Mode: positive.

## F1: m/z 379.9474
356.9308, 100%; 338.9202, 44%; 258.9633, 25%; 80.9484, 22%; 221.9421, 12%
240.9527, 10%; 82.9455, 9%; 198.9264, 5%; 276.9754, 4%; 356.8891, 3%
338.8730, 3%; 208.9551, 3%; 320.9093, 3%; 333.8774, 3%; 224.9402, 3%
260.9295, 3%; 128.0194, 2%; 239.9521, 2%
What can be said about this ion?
Likely inorganic or metal-containing ion. It comes off at 35 s.

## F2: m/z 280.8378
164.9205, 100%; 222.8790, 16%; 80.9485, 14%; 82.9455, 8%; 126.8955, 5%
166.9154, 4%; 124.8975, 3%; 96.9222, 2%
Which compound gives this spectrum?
Likely inorganic or metal-containing ion. It comes off at 45 s.

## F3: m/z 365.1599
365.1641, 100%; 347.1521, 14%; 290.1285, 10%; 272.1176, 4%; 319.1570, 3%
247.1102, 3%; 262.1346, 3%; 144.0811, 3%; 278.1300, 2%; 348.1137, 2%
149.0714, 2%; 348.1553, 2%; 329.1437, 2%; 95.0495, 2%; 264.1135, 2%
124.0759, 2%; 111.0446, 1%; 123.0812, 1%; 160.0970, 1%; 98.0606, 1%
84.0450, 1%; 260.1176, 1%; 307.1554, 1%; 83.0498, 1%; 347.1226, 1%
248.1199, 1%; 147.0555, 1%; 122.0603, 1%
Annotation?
Losses from the precursor: C2H5NO2 to 290.1285. Small ions: 160.0970 C7H14NO3+, 144.0811 C10H10N+, 124.0759 C7H10NO+, 111.0446 C6H7O2+, 95.0495 C6H7O+. No confident formula. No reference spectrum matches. It comes off at 135 s.

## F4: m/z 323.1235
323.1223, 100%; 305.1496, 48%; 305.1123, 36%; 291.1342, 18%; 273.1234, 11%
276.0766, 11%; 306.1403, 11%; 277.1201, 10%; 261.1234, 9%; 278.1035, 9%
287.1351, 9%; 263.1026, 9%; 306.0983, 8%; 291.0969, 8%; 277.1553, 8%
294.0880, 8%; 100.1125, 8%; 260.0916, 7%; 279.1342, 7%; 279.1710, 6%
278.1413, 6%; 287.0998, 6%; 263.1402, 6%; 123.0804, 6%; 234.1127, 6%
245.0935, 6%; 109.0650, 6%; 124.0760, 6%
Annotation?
Losses from the precursor: NH3 to 306.0983, H2O to 305.1123, CH3NO to 278.1035, C2H4O2 to 263.1026. Main product ions: 263.1026 C13H15N2O4+, 261.1234 C14H17N2O3+. Best ion formula, uncertain: C15H19N2O6+. It comes off at 163 s.

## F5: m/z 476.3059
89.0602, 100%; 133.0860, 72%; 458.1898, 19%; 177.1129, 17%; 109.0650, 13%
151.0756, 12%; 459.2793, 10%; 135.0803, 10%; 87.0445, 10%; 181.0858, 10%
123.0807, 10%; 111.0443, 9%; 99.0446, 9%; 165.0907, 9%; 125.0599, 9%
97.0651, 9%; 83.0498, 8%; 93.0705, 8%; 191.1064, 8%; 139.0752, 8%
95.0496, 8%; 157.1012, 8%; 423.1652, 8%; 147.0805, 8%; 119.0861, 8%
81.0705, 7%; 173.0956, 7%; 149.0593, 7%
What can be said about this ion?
Losses from the precursor: NH3 to 459.2793. Fragments: 177.1129 C8H17O4+, 151.0756 C9H11O2+, 109.0650 C7H9O+, 89.0602 C4H9O2+. Likely decaethylene glycol, OCCOCCOCCOCCOCCOCCOCCOCCOCCOCCO (C20H42O11, [M+NH4]+). It comes off at 253 s.
Structure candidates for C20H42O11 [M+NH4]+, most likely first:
81% decaethylene glycol, OCCOCCOCCOCCOCCOCCOCCOCCOCCOCCO
19% none of these

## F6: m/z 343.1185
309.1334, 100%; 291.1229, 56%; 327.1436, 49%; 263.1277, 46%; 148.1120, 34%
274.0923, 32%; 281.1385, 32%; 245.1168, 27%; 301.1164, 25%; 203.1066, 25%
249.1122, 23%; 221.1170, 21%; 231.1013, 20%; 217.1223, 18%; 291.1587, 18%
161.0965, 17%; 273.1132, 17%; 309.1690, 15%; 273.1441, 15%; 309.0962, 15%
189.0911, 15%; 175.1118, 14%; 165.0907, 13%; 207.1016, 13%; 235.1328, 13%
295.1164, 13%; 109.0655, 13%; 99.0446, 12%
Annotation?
Composition C20H15N4O2+; not identified further. This scan alone may not settle the call. It comes off at 258 s.

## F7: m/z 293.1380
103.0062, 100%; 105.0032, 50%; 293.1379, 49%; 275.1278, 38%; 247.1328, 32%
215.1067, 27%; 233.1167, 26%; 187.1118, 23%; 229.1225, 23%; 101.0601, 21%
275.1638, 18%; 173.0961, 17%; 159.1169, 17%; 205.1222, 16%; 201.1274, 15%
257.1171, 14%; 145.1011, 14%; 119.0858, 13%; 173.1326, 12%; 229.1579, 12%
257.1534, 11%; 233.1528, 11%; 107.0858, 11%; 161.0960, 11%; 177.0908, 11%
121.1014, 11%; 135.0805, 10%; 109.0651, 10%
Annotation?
Losses from the precursor: H2O to 275.1278, CH2O2 to 247.1328, C2H4O2 to 233.1167, CH2O2 + H2O to 229.1225. Composition C16H21O5+; not identified further. It comes off at 384 s.

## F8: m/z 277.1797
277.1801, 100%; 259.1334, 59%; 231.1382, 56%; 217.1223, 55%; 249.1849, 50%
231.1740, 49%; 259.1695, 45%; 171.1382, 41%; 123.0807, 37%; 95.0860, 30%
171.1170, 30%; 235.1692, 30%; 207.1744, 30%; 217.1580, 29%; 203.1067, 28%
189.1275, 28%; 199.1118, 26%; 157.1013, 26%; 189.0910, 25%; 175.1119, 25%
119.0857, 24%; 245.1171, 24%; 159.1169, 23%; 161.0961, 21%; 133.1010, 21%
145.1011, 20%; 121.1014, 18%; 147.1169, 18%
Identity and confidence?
Losses from the precursor: H2O to 259.1695, CO to 249.1849, CH2O2 to 231.1740, C2H6O to 231.1382. Fragments: 259.1695 C17H23O2+, 249.1849 C16H25O2+, 231.1740 C16H23O+, 231.1382 C15H19O2+, 217.1223 C14H17O2+, 171.1382 C10H19O2+. Composition C17H25O3+; not identified further. It comes off at 538 s.

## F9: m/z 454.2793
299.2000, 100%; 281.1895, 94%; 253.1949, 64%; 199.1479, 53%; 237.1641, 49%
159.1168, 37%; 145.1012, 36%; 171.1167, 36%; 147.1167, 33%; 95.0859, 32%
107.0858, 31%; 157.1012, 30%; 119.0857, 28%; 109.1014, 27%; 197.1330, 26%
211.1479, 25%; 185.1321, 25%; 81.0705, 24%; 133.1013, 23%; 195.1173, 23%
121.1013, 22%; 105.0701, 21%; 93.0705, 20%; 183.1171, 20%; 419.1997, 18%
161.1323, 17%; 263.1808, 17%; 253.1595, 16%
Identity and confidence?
Peaks explained: 237.1641 C18H21+, 199.1479 C15H19+, 159.1168 C12H15+. Likely formula C24H36O7 ([M+NH4]+, ion C24H40NO7+). It comes off at 550 s.

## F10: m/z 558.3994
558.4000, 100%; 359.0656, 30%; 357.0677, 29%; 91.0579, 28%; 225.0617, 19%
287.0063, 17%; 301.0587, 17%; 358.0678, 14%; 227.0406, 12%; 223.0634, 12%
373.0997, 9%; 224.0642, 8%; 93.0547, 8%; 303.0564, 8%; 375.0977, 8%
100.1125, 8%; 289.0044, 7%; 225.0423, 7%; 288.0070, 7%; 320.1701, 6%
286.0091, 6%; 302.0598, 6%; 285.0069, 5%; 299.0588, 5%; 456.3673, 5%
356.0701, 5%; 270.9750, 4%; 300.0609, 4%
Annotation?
Small ions: 100.1125 C6H14N+, 93.0547 C3H9O3+. No confident formula. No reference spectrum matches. It comes off at 674 s.

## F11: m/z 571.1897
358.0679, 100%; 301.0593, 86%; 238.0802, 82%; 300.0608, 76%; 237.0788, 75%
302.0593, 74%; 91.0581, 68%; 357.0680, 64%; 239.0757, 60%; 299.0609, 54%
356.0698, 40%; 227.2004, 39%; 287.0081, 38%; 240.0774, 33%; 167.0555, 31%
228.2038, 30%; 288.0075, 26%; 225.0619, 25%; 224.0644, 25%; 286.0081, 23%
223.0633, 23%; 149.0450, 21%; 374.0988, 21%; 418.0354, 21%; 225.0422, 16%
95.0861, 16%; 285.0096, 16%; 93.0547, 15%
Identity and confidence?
Small ions: 95.0861 C7H11+, 93.0547 C3H9O3+. No confident formula. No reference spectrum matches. It comes off at 701 s.

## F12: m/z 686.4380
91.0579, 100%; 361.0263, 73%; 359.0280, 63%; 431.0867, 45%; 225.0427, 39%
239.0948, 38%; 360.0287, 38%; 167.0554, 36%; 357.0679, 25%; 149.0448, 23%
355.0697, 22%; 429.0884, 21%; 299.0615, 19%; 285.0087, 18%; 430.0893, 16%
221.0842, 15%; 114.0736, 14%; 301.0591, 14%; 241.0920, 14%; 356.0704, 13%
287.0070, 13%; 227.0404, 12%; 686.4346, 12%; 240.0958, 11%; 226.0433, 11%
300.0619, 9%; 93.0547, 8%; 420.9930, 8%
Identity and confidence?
Small ions: 149.0448 C5H9O5+, 93.0547 C3H9O3+. No confident formula. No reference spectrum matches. It comes off at 719 s.

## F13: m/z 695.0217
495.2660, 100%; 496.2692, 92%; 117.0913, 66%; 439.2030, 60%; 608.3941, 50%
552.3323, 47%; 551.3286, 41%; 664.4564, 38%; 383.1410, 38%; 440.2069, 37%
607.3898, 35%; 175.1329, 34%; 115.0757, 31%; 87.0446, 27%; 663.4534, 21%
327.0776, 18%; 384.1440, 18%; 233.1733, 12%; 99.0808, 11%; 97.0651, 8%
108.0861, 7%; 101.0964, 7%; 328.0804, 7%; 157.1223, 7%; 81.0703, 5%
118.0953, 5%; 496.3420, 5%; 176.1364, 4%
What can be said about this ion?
Small ions: 117.0913 C6H13O2+, 115.0757 C6H11O2+, 101.0964 C6H13O+, 99.0808 C6H11O+, 97.0651 C6H9O+. No confident formula. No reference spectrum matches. It comes off at 719 s.

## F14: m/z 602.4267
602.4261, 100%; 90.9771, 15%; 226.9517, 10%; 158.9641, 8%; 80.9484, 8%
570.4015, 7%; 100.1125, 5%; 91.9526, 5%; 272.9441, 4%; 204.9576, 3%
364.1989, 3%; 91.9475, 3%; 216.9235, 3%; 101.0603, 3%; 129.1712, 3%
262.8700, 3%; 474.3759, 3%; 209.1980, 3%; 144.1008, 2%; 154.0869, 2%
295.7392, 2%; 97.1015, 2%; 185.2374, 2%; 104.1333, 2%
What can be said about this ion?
Losses from the precursor: CH4O to 570.4015. Small ions: 100.1125 C6H14N+, 97.1015 C7H13+. No confident formula. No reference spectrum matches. It comes off at 784 s.

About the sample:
Source given for the study: environmental samples
MS platform: Q Exactive
Preparation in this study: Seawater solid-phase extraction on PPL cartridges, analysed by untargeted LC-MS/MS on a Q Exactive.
Extract: PPL solid-phase extraction
Material: coastal sea water DOM
Title: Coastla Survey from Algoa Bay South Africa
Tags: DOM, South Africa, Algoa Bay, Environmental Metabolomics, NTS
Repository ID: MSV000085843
